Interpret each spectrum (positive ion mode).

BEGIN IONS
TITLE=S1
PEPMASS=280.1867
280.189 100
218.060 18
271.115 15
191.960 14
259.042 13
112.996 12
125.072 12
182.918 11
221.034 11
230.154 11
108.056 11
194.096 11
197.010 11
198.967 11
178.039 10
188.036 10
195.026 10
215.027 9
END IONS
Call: Ion formula probably C14H27NNaO3+. This ion alone may not settle the call. Some main peaks are unassigned, so the spectrum may be mixed. It comes off at 3.8 min.

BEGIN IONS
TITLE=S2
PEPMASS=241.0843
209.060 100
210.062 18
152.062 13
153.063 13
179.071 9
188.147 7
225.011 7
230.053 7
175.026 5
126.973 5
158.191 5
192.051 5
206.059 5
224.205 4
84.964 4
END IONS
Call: C15H13O3+; most likely C15H12O3 as [M+H]+. No structure assigned. A better scan would help confirm this. Confidence 0.85. It comes off at 3.7 min.
Ranked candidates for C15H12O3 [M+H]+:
  Methyl 2-benzoylbenzoate, COC(=O)c1ccccc1C(=O)c1ccccc1, p=0.31
  methyl 2H-benzo[f]isochromene-7-carboxylate, COC(=O)c1cccc2c3c(ccc12)=COCC=3, p=0.07
  not listed, p=0.62
Annotated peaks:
  209.060: C14H9O2+

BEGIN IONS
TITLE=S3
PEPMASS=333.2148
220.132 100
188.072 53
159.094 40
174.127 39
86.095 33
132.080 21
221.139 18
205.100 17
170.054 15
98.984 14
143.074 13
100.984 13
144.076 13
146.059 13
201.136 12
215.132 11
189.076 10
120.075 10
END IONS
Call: C19H29N2O3+; most likely C19H28N2O3 as [M+H]+. No structure assigned. A better scan would help confirm this. Confidence 0.75. It comes off at 3.8 min.
Annotated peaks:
  86.095: C5H12N+
  132.080: C9H10N+
  146.059: C9H8NO+
  174.127: C12H16N+
  188.072: C11H10NO2+
  205.100: C16H13+
  220.132: C13H18NO2+

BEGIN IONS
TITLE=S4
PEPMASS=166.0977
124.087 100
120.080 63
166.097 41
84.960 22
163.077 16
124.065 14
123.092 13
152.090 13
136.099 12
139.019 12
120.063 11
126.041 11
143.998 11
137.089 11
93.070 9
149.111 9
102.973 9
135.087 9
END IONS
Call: Ion formula probably C8H12N3O+. A better scan would help confirm this. It comes off at 3.7 min.

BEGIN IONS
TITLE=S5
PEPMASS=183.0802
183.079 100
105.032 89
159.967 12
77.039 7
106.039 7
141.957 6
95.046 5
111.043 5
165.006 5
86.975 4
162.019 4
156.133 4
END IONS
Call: Tentatively Benzophenone, O=C(c1ccccc1)c1ccccc1 (C13H10O, [M+H]+). Likely class: Benzene and substituted derivatives. Confidence 0.58. It comes off at 3.9 min.
Ranked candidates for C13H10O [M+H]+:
  Benzophenone, O=C(c1ccccc1)c1ccccc1, p=0.58
  not listed, p=0.42
Annotated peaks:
  77.039: C6H5+
  105.032: C7H5O+
  183.079: precursor

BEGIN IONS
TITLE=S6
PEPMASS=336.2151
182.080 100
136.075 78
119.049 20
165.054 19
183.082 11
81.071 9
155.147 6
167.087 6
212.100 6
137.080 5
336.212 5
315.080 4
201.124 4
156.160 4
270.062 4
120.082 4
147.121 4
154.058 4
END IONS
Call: [M+H]+ of C19H29NO4, probably C10:0 N-Acyl Tyrosine, CCCCCCCCCC(=O)NC(Cc1ccc(O)cc1)C(=O)O. Confidence 0.73. It comes off at 3.8 min.
Ranked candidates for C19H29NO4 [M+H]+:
  C10:0 N-Acyl Tyrosine, CCCCCCCCCC(=O)NC(Cc1ccc(O)cc1)C(=O)O, p=0.73
  not listed, p=0.27
Annotated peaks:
  81.071: C6H9+
  119.049: C8H7O+
  136.075: C8H10NO+ tyrosine immonium
  165.054: C9H9O3+ from *C(Cc1ccc(O)cc1)C(=O)O
  182.080: C9H12NO3+ from *NC(Cc1ccc(O)cc1)C(=O)O

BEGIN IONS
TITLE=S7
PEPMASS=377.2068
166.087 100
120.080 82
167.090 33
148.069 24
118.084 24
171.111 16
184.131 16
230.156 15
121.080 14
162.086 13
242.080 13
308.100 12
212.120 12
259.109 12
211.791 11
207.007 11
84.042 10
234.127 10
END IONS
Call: C20H29N2O5+; most likely C20H28N2O5 as [M+H]+. No structure assigned. A better scan would help confirm this. Confidence 0.75. It comes off at 3.7 min.
Annotated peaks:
  120.080: C8H10N+
  166.087: C9H12NO2+
  171.111: C8H15N2O2+
  184.131: C10H18NO2+
  230.156: C15H20NO+
  234.127: C17H16N+

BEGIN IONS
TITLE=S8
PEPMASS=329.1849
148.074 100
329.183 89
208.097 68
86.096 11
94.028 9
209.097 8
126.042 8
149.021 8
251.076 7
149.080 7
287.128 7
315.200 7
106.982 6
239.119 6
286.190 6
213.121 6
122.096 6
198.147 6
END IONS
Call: Composition C19H25N2O3+; not identified further. A better scan would help confirm this. It comes off at 3.6 min.

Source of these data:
Organism listed for the study: Escherichia coli
Mass spectrometer: maXis 4G
Medium: tryptic soy broth
Extract: solid-phase extraction, methanol eluate
Material: culture supernatant
Data set: AMG Bloom Attack
